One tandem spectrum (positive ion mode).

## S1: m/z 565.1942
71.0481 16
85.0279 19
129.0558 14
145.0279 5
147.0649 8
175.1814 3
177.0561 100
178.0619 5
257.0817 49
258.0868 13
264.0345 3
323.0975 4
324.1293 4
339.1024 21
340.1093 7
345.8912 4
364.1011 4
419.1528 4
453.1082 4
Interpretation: Best ion formula, uncertain: C27H33O13+. Confidence 0.73. Elutes at 7.9 min.
Annotated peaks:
  71.0481 C4H7O+
  85.0279 C4H5O2+
  129.0558 C6H9O3+
  145.0279 C9H5O2+
  147.0649 C6H11O4+
  177.0561 C10H9O3+
  257.0817 C15H13O4+

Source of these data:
Sample origin: Eremophila succinea
Acquired on: micrOTOF-Q II
Preparation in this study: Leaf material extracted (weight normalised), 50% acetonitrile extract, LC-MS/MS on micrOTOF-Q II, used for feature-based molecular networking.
Phylogenetic clade: h
Material: leaf extract
Setting: eremean
Dataset: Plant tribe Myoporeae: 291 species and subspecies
